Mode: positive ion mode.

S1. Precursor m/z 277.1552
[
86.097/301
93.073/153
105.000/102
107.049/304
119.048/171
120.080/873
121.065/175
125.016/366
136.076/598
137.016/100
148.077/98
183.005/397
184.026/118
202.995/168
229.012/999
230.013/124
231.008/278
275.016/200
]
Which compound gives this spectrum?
Tentative composition C15H21N2O3+. Some main peaks are unassigned, so the spectrum may be mixed. Retention 2.6 min.

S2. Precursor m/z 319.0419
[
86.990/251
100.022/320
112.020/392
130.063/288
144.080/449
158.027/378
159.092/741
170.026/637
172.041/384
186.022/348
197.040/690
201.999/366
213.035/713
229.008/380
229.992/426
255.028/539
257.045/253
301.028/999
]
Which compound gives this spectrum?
Tentative composition C11H15N2O5S2+. This scan alone may not settle the call. Retention 2.7 min.

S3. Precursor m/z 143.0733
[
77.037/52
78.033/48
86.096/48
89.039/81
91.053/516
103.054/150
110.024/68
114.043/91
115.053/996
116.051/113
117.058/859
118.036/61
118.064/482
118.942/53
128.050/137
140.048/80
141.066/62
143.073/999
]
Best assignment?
Small ions: 128.050 C9H6N+, 103.054 C8H7+, 89.039 C7H5+. Retention 2.1 min.

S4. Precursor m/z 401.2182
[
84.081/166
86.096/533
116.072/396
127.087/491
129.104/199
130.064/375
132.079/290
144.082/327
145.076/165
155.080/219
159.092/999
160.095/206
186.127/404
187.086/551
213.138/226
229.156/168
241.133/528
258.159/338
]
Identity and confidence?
Tentatively CC(C)C(NC(=O)C(N)Cc1c[nH]c2ccccc12)C(=O)N1CCCC1C(=O)O or a related isomer (C21H28N4O4, [M+H]+). Class: Carboxylic acids and derivatives. Confidence 0.52. Retention 2.6 min.
Peaks: m/z 84.081 C5H10N+ | m/z 86.096 C5H12N+ | m/z 127.087 C6H11N2O+ | m/z 130.064 C9H8N+ | m/z 144.082 C10H10N+ | m/z 145.076 C9H9N2+ | m/z 159.092 C10H11N2+ | m/z 186.127 C13H16N+ | m/z 187.086 C11H11N2O+ | m/z 213.138 C14H17N2+ (loss of C7H12N2O4) | m/z 229.156 C11H21N2O3+ (loss of C10H8N2O) | m/z 241.133 C15H17N2O+ (loss of C6H12N2O3) | m/z 258.159 C15H20N3O+ (loss of C6H9NO3)
Structure candidates for C21H28N4O4 [M+H]+, most likely first: CC(C)C(NC(=O)C(N)Cc1c[nH]c2ccccc12)C(=O)N1CCCC1C(=O)O: 39% | other: 61%

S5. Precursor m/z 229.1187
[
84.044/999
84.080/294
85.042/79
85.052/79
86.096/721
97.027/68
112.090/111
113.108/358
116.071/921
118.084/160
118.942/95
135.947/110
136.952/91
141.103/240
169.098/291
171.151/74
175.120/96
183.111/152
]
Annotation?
C10H17N2O4+; most likely C10H16N2O4 as [M+H]+. No structure assigned. Class: Carboxylic acids and derivatives. Confidence 0.73. Retention 2.2 min.
Peaks: m/z 84.044 C4H6NO+ (loss of C6H11NO3) | m/z 84.080 C5H10N+ (loss of C5H7NO4) | m/z 86.096 C5H12N+ (loss of C5H5NO4) | m/z 113.108 C6H13N2+ (loss of C4H4O4) | m/z 116.071 C5H10NO2+ (loss of C5H7NO2) | m/z 169.098 C8H13N2O2+ (loss of C2H4O2)

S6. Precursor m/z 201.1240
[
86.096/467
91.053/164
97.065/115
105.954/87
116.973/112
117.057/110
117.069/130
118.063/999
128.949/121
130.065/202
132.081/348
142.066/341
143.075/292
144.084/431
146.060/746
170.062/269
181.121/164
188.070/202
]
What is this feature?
Tentative composition C9H17N2O3+. This scan alone may not settle the call. Some main peaks are unassigned, so the spectrum may be mixed. Retention 2.1 min.

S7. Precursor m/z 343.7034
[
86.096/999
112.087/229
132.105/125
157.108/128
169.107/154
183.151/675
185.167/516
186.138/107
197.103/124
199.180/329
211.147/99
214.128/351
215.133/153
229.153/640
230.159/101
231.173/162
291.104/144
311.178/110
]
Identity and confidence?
Small ions: 86.096 C5H12N+. Often a marker: 86.096 (leucine or isoleucine immonium); isomers are possible. Retention 2.6 min.

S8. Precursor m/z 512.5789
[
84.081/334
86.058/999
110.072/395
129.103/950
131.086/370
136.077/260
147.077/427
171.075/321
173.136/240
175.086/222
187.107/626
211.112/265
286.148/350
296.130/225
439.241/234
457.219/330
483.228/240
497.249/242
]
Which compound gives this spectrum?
Small ions: 131.086 C10H11+, 129.103 C6H13N2O+, 84.081 C5H10N+. Often a marker: 84.081 (lysine or pipecolate immonium); isomers are possible. Retention 2.2 min.

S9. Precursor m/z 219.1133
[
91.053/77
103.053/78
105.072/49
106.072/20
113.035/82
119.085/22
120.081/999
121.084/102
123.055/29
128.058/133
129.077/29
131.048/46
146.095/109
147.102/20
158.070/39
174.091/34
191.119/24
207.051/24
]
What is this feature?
C12H15N2O2+; most likely C12H14N2O2 as [M+H]+. No structure assigned. Class: Carboxylic acids and derivatives. This scan alone may not settle the call. Confidence 0.92. Retention 2.5 min.
Peaks: m/z 113.035 C4H5N2O2+ (loss of C8H10) | m/z 120.081 C8H10N+ (loss of C4H5NO2)
Structure candidates for C12H14N2O2 [M+H]+, most likely first: Cyclo(L-Phe-Ala), CC1NC(=O)C(Cc2ccccc2)NC1=O: 47% | other: 53%

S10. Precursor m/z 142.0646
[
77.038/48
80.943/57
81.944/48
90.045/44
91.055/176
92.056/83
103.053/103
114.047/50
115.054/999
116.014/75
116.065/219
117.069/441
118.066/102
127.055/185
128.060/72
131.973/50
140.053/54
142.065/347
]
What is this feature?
Ion formula C10H8N+; adduct and structure open. This scan alone may not settle the call. Retention 2.1 min.

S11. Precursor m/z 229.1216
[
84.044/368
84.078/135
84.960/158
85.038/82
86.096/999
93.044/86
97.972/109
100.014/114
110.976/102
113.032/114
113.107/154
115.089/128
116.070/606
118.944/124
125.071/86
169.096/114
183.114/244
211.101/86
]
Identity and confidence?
Small ions: 113.107 C6H13N2+, 93.044 C5H5N2+, 86.096 C5H12N+. Often a marker: 86.096 (leucine or isoleucine immonium); isomers are possible. Retention 2.2 min.

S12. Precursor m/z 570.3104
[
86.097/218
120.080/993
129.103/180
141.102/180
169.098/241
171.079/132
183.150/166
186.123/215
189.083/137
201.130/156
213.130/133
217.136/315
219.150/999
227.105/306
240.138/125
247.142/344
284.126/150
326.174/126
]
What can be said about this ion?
Small ions: 120.080 C8H10N+, 86.097 C5H12N+. Often a marker: 120.080 (phenylalanine immonium), 86.097 (leucine or isoleucine immonium); isomers are possible. Retention 2.7 min.

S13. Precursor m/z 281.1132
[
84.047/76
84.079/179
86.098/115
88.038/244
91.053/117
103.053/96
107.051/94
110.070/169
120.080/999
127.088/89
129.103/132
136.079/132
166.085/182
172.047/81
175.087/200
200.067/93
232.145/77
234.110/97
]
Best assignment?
Tentatively Asp-Phe, NC(CC(=O)O)C(=O)NC(Cc1ccccc1)C(=O)O or a related isomer (C13H16N2O5, [M+H]+). Class: Carboxylic acids and derivatives. Confidence 0.56. Retention 2.2 min.
Peaks: m/z 88.038 C3H6NO2+ (loss of C10H11NO3) | m/z 91.053 C7H7+ (loss of C6H10N2O5) | m/z 120.080 C8H10N+ (loss of C5H7NO5) | m/z 129.103 C6H13N2O+ (loss of C7H4O4) | m/z 175.087 C10H11N2O+ (loss of C3H6O4)
Structure candidates for C13H16N2O5 [M+H]+, most likely first: Asp-Phe, NC(CC(=O)O)C(=O)NC(Cc1ccccc1)C(=O)O: 56% | H-phe-asp-oh, NC(Cc1ccccc1)C(=O)NC(CC(=O)O)C(=O)O: 20% | beta-aspartyl-phenylalanine, NC(CC(=O)NC(Cc1ccccc1)C(=O)O)C(=O)O: 3% | other: 21%

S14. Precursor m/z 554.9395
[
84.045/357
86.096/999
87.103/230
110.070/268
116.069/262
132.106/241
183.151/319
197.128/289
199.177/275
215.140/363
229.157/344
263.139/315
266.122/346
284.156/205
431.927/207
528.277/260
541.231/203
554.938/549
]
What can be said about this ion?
Small ions: 86.096 C5H12N+, 84.045 C4H6NO+. Often a marker: 86.096 (leucine or isoleucine immonium), 84.045 (glutamate or glutamine fragment); isomers are possible. Retention 2.6 min.

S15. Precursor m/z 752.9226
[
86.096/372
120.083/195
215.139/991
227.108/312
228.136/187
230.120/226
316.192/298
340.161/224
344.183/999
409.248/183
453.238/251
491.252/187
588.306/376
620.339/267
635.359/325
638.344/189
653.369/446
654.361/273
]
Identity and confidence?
Small ions: 86.096 C5H12N+. Often a marker: 86.096 (leucine or isoleucine immonium); isomers are possible. Retention 2.8 min.

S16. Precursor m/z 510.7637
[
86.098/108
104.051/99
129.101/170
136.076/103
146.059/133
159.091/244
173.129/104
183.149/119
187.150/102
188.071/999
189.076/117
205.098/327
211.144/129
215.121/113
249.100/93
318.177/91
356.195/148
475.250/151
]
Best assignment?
Small ions: 159.091 C10H11N2+, 136.076 C8H10NO+. Often a marker: 159.091 (tryptophan immonium); isomers are possible. Retention 2.7 min.

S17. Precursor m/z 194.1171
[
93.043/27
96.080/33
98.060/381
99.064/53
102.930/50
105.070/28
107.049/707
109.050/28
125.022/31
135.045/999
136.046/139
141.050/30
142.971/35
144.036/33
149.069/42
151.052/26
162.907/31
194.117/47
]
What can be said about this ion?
Ion formula C11H16NO2+; adduct and structure open. This scan alone may not settle the call. Confidence 0.97. Retention 2.2 min.
Peaks: m/z 98.060 C5H8NO+ (loss of C6H8O) | m/z 107.049 C7H7O+ (loss of C4H9NO) | m/z 135.045 C8H7O2+ (loss of C3H9N) | m/z 194.117 C11H16NO2+ (precursor)
Structure candidates for C11H16NO2 [M]+, most likely first: (4-carboxyphenyl)methyl-trimethylazanium, C[N+](C)(C)Cc1ccc(C(=O)O)cc1: 30% | other: 70%

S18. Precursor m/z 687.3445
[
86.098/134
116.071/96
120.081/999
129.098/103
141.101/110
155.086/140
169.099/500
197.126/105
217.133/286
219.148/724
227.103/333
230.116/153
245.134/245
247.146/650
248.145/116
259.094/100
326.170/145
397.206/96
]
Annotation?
Small ions: 155.086 C12H11+, 120.081 C8H10N+, 116.071 C5H10NO2+. Often a marker: 120.081 (phenylalanine immonium); isomers are possible. Retention 2.8 min.

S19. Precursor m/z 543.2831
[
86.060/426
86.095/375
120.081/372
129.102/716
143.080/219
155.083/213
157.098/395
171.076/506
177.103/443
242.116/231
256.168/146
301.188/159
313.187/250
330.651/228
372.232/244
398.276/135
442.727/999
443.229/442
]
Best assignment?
Small ions: 171.076 C7H11N2O3+, 120.081 C8H10N+, 86.060 C4H8NO+. Often a marker: 120.081 (phenylalanine immonium); isomers are possible. Retention 2.4 min.

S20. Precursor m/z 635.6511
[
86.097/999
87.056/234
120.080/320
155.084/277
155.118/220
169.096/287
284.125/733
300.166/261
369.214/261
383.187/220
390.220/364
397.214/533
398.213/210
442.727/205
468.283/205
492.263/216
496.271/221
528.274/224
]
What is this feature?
Small ions: 155.118 C8H15N2O+, 87.056 C3H7N2O+, 86.097 C5H12N+. Often a marker: 86.097 (leucine or isoleucine immonium); isomers are possible. Retention 2.8 min.

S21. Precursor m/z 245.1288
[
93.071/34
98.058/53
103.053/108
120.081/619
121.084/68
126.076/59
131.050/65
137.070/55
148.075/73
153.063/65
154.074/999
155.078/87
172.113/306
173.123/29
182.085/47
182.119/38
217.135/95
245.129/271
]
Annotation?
Tentatively cyclo(L-Phe-D-Pro), O=C1NC(Cc2ccccc2)C(=O)N2CCCC12 or a related isomer (C14H16N2O2, [M+H]+). This scan alone may not settle the call. Confidence 0.52. Retention 2.7 min.
Peaks: m/z 120.081 C8H10N+ (loss of C6H7NO2) | m/z 137.070 C7H9N2O+ (loss of C7H8O) | m/z 148.075 C9H10NO+ (loss of C5H7NO) | m/z 154.074 C7H10N2O2+• | m/z 172.113 C12H14N+ (loss of C2H3NO2) | m/z 245.129 C14H17N2O2+ (precursor)
Structure candidates for C14H16N2O2 [M+H]+, most likely first: cyclo(L-Phe-D-Pro), O=C1NC(Cc2ccccc2)C(=O)N2CCCC12: 52% | other: 48%

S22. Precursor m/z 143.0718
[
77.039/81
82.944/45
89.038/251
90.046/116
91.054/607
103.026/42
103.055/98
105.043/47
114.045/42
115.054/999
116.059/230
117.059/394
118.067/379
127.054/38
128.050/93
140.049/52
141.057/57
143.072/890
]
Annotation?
Small ions: 128.050 C9H6N+, 115.054 C9H7+, 103.055 C8H7+, 91.054 C7H7+, 89.038 C7H5+, 77.039 C6H5+. Often a marker: 91.054 (benzyl or tropylium); isomers are possible. Retention 2.1 min.

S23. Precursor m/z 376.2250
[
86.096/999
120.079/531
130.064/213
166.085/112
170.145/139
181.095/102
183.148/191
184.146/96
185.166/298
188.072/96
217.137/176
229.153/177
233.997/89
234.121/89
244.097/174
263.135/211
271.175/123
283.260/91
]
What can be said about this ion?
Tentative composition C20H30N3O4+. This scan alone may not settle the call. Confidence 0.77. Retention 2.7 min.
Peaks: m/z 86.096 C5H12N+ | m/z 183.148 C10H19N2O+ (loss of C10H11NO3) | m/z 185.166 C10H21N2O+ (loss of C10H9NO3) | m/z 229.153 C11H21N2O3+ (loss of C9H9NO) | m/z 244.097 C14H14NO3+ (loss of C6H16N2O)
Structure candidates for C20H29N3O4 [M+H]+, most likely first: Leu-Pro-Phe, CC(C)CC(N)C(=O)N1CCCC1C(=O)NC(Cc1ccccc1)C(=O)O: 11% | Ile-Pro-Phe, CCC(C)C(N)C(=O)N1CCCC1C(=O)NC(Cc1ccccc1)C(=O)O: 5% | Pro-Leu-Phe, CC(C)CC(NC(=O)C1CCCN1)C(=O)NC(Cc1ccccc1)C(=O)O: 3% | other: 81%

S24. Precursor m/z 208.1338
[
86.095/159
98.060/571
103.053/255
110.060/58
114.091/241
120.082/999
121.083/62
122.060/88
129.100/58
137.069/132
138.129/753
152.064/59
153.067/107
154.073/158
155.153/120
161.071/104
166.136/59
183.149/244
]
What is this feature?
Ion formula C12H18NO2+; adduct and structure open. This scan alone may not settle the call. Confidence 0.98. Retention 2.7 min.
Peaks: m/z 98.060 C5H8NO+ (loss of C7H10O) | m/z 103.053 C8H7+ (loss of C4H11NO2) | m/z 110.060 C6H8NO+ (loss of C6H10O) | m/z 114.091 C6H12NO+ (loss of C6H6O) | m/z 120.082 C8H10N+ (loss of C4H8O2) | m/z 122.060 C7H8NO+ (loss of C5H10O)

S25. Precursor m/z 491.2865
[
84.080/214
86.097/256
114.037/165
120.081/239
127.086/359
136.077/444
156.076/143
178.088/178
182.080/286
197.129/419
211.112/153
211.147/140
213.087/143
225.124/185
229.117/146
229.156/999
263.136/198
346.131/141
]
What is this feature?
Tentative composition C25H39N4O6+. Confidence 0.54. Retention 2.6 min.
Peaks: m/z 84.080 C5H10N+ | m/z 86.097 C5H12N+ | m/z 120.081 C8H10N+ | m/z 127.086 C6H11N2O+ | m/z 156.076 C6H10N3O2+ | m/z 182.080 C9H12NO3+ | m/z 197.129 C10H17N2O2+ | m/z 211.112 C15H15O+ | m/z 211.147 C16H19+ | m/z 213.087 C9H13N2O4+ | m/z 225.124 C11H17N2O3+ | m/z 229.117 C10H17N2O4+ | m/z 229.156 C11H21N2O3+ | m/z 263.136 C9H19N4O5+
Structure candidates for C25H38N4O6 [M+H]+, most likely first: tyrosyl-l-valyl-l-prolyl-l-leucine, CC(C)CC(NC(=O)C1CCCN1C(=O)C(NC(=O)C(N)Cc1ccc(O)cc1)C(C)C)C(=O)O: 19% | other: 81%

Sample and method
Organism: Actinomyces viscosus
Mass spectrometer: maXis
Medium: fecal culture medium with bile salts
Material: bacterial culture
Method: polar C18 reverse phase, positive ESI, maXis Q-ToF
Strain: Actinomyces viscosus C505
Extract: methanol
Time: 72 h anaerobic incubation
Dataset: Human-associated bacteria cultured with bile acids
